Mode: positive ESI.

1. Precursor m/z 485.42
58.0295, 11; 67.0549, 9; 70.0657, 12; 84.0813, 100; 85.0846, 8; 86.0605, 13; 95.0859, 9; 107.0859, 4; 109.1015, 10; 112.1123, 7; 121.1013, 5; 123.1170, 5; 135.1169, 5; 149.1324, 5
Best ion formula, uncertain: C32H54NO2+. What was isolated is the M+1 isotope of that ion. RT = 9.8 min

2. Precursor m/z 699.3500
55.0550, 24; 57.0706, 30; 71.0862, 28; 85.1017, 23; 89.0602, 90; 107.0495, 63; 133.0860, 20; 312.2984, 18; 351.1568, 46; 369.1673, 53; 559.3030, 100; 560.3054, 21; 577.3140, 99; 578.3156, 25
Small ions: 107.0495 C7H7O+, 89.0602 C4H9O2+, 85.1017 C6H13+. RT = 8.2 min

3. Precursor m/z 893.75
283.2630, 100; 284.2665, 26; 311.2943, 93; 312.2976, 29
[M+NH4]+ of C50H98O11; a weak lead is CCCCCCCCCCCCCCCCCC(=O)OCCOCCOCCOCCOCCOCCOCCOCCOC(=O)CCCCCCCCCCCCCCC or something close to it. What was isolated is the M+1 isotope of that ion. RT = 9.6 min

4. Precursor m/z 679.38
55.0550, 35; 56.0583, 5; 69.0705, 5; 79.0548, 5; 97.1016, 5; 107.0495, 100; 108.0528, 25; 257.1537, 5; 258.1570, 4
Small ions: 107.0495 C7H7O+, 97.1016 C7H13+. RT = 8.2 min

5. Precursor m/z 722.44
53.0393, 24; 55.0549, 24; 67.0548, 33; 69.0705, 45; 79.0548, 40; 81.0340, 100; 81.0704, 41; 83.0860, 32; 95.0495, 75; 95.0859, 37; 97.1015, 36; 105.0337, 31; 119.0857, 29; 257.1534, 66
Small ions: 119.0857 C9H11+, 97.1015 C7H13+, 95.0859 C7H11+, 95.0495 C6H7O+, 83.0860 C6H11+, 81.0704 C6H9+, 81.0340 C5H5O+, 79.0548 C6H7+, 69.0705 C5H9+, 67.0548 C5H7+. RT = 8.9 min

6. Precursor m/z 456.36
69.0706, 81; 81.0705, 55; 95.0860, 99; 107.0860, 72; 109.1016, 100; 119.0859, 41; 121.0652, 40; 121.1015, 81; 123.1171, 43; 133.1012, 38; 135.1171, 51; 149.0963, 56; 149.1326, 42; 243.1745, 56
Small ions: 149.1326 C11H17+, 149.0963 C10H13O+, 121.0652 C8H9O+, 119.0859 C9H11+, 109.1016 C8H13+, 107.0860 C8H11+, 95.0860 C7H11+, 81.0705 C6H9+. RT = 9.8 min

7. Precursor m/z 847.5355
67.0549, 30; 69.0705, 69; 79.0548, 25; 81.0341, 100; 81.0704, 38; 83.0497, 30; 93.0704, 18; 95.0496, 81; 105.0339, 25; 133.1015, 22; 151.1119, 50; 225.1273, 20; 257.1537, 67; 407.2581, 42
Small ions: 151.1119 C10H15O+, 95.0496 C6H7O+, 93.0704 C7H9+, 83.0497 C5H7O+, 81.0704 C6H9+, 81.0341 C5H5O+, 79.0548 C6H7+. RT = 9.7 min

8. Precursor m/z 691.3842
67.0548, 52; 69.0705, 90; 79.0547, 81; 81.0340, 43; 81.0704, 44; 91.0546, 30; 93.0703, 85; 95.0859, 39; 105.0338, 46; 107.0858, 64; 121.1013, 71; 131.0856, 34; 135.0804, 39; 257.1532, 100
Small ions: 135.0804 C9H11O+, 131.0856 C10H11+, 107.0858 C8H11+, 95.0859 C7H11+, 93.0703 C7H9+, 91.0546 C7H7+, 81.0704 C6H9+, 81.0340 C5H5O+, 79.0547 C6H7+, 69.0705 C5H9+, 67.0548 C5H7+. RT = 8.2 min

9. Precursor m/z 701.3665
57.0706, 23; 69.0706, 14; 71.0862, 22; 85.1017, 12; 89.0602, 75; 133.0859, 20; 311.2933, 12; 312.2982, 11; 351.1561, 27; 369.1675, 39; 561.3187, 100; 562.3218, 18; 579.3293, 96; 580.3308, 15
Small ions: 89.0602 C4H9O2+, 85.1017 C6H13+, 71.0862 C5H11+. RT = 8.4 min

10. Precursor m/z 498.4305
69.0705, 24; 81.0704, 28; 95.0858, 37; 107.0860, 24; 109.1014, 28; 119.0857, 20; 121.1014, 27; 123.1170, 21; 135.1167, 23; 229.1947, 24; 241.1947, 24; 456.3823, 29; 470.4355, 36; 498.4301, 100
Small ions: 119.0857 C9H11+, 109.1014 C8H13+, 107.0860 C8H11+, 95.0858 C7H11+, 81.0704 C6H9+, 69.0705 C5H9+. RT = 9.9 min

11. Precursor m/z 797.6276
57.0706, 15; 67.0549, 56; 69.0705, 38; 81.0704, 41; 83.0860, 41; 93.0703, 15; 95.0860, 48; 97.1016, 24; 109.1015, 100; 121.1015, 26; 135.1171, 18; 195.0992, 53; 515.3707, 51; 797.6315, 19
Small ions: 109.1015 C8H13+, 97.1016 C7H13+, 95.0860 C7H11+, 93.0703 C7H9+, 83.0860 C6H11+, 81.0704 C6H9+. RT = 10.0 min

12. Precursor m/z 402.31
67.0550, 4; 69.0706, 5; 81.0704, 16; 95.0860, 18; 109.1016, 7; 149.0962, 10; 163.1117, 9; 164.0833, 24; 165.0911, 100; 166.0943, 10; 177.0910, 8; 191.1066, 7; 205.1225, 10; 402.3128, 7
Best ion formula, uncertain: C26H41O3+. What was isolated is the M+1 isotope of that ion. RT = 9.1 min

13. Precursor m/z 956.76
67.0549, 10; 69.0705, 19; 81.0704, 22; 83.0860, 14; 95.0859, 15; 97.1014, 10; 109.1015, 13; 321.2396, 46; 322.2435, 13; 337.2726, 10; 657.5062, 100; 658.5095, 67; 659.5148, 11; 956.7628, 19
Best ion formula, uncertain: C57H104NaO9+. RT = 10.0 min

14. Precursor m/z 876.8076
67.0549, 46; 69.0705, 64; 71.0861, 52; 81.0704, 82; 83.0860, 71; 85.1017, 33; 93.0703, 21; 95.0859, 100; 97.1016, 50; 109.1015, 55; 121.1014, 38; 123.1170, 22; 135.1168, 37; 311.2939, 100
Small ions: 109.1015 C8H13+, 97.1016 C7H13+, 95.0859 C7H11+, 93.0703 C7H9+, 85.1017 C6H13+, 83.0860 C6H11+, 81.0704 C6H9+, 71.0861 C5H11+, 69.0705 C5H9+. RT = 9.7 min

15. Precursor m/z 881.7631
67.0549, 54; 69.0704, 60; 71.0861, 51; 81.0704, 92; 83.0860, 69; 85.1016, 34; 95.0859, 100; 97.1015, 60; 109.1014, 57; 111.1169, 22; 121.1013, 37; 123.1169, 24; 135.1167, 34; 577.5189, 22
Small ions: 111.1169 C8H15+, 109.1014 C8H13+, 97.1015 C7H13+, 95.0859 C7H11+, 85.1016 C6H13+, 83.0860 C6H11+, 81.0704 C6H9+, 71.0861 C5H11+, 69.0704 C5H9+. RT = 9.8 min

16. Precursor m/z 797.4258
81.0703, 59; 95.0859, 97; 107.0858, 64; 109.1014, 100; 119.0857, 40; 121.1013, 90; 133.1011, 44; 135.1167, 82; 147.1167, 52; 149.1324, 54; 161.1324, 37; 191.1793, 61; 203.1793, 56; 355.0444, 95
Small ions: 161.1324 C12H17+, 149.1324 C11H17+, 119.0857 C9H11+, 109.1014 C8H13+, 107.0858 C8H11+, 95.0859 C7H11+, 81.0703 C6H9+. RT = 8.3 min

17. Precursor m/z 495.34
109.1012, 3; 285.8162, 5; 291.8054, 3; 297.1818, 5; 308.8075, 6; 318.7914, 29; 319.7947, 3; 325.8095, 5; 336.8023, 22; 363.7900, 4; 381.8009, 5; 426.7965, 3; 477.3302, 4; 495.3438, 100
Small ions: 109.1012 C8H13+. RT = 9.8 min

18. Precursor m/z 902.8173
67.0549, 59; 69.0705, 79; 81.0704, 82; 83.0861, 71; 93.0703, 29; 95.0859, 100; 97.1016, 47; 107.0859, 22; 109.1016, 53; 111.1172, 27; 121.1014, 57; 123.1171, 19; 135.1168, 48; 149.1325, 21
Small ions: 149.1325 C11H17+, 111.1172 C8H15+, 109.1016 C8H13+, 107.0859 C8H11+, 97.1016 C7H13+, 95.0859 C7H11+, 93.0703 C7H9+, 83.0861 C6H11+, 81.0704 C6H9+. RT = 8.9 min

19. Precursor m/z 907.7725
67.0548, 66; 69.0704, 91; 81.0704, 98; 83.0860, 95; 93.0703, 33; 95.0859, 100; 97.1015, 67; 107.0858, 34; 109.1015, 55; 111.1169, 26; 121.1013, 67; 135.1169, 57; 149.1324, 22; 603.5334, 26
Small ions: 149.1324 C11H17+, 111.1169 C8H15+, 109.1015 C8H13+, 107.0858 C8H11+, 97.1015 C7H13+, 95.0859 C7H11+, 93.0703 C7H9+, 83.0860 C6H11+, 81.0704 C6H9+, 69.0704 C5H9+, 67.0548 C5H7+. RT = 8.4 min

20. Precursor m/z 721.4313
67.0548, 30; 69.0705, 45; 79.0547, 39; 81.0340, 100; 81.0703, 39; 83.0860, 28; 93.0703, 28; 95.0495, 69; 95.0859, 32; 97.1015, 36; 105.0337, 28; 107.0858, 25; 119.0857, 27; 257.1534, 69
Small ions: 119.0857 C9H11+, 107.0858 C8H11+, 97.1015 C7H13+, 95.0859 C7H11+, 95.0495 C6H7O+, 93.0703 C7H9+, 83.0860 C6H11+, 81.0703 C6H9+, 81.0340 C5H5O+, 79.0547 C6H7+, 69.0705 C5H9+, 67.0548 C5H7+. RT = 8.9 min

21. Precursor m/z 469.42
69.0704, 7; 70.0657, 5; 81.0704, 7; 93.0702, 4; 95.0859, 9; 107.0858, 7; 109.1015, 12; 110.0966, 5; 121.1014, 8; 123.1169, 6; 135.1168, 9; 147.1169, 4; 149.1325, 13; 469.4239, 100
Small ions: 149.1325 C11H17+, 110.0966 C7H12N+, 109.1015 C8H13+, 107.0858 C8H11+, 95.0859 C7H11+, 93.0702 C7H9+, 81.0704 C6H9+, 70.0657 C4H8N+, 69.0704 C5H9+. RT = 9.8 min

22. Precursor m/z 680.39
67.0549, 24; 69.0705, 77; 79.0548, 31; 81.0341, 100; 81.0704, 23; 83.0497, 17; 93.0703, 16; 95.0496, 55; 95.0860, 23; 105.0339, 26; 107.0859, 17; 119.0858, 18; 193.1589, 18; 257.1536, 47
Small ions: 119.0858 C9H11+, 107.0859 C8H11+, 95.0860 C7H11+, 95.0496 C6H7O+, 93.0703 C7H9+, 83.0497 C5H7O+, 81.0704 C6H9+, 81.0341 C5H5O+, 79.0548 C6H7+. RT = 8.4 min

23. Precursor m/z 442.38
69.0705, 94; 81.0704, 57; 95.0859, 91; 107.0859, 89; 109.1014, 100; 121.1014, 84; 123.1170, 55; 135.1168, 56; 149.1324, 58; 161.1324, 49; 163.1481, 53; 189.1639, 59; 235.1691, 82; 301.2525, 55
Small ions: 163.1481 C12H19+, 161.1324 C12H17+, 149.1324 C11H17+, 109.1014 C8H13+, 107.0859 C8H11+, 95.0859 C7H11+, 81.0704 C6H9+, 69.0705 C5H9+. RT = 9.8 min

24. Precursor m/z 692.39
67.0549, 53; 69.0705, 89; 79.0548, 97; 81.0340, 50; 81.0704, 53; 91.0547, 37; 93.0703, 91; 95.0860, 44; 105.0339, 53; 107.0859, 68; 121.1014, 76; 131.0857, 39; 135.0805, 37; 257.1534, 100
Small ions: 135.0805 C9H11O+, 131.0857 C10H11+, 107.0859 C8H11+, 95.0860 C7H11+, 93.0703 C7H9+, 91.0547 C7H7+, 81.0704 C6H9+, 81.0340 C5H5O+, 79.0548 C6H7+. RT = 8.2 min

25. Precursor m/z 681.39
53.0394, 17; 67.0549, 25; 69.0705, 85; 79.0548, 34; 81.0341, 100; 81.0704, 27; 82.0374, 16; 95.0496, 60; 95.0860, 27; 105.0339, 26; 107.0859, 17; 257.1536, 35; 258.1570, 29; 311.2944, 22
Small ions: 107.0859 C8H11+, 95.0860 C7H11+, 95.0496 C6H7O+, 81.0704 C6H9+, 81.0341 C5H5O+, 79.0548 C6H7+. RT = 8.4 min

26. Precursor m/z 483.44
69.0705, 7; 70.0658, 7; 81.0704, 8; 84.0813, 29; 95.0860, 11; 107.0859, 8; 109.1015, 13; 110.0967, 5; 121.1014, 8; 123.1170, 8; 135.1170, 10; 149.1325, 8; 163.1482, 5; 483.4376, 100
Small ions: 163.1482 C12H19+, 149.1325 C11H17+, 110.0967 C7H12N+, 109.1015 C8H13+, 107.0859 C8H11+, 95.0860 C7H11+, 84.0813 C5H10N+, 81.0704 C6H9+. RT = 9.9 min

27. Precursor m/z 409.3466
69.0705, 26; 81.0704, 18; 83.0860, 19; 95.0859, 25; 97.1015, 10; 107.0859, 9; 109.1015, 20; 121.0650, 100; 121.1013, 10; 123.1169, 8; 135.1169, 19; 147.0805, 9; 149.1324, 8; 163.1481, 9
Small ions: 163.1481 C12H19+, 149.1324 C11H17+, 121.0650 C8H9O+, 109.1015 C8H13+, 107.0859 C8H11+, 97.1015 C7H13+, 95.0859 C7H11+, 83.0860 C6H11+, 81.0704 C6H9+, 69.0705 C5H9+. RT = 9.0 min

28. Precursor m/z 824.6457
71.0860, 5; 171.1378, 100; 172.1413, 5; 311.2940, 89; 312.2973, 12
Small ions: 171.1378 C10H19O2+, 71.0860 C5H11+. RT = 9.3 min

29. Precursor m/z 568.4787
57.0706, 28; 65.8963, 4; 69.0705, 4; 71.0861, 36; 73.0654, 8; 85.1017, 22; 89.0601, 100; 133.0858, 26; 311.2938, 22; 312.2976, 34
Small ions: 89.0601 C4H9O2+, 85.1017 C6H13+, 73.0654 C4H9O+, 71.0861 C5H11+. RT = 9.0 min

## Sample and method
Sample origin: Euphorbiaceae
Acquired on: Q-Exactive Plus
Preparation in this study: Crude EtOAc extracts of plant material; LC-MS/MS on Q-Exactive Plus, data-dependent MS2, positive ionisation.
Extract: ethyl acetate
Method: Q-Exactive Plus, ddMS2, positive mode
Setting: New Caledonia
Material: plant crude extract
Study: New Caledonian Euphorbiaceae part2
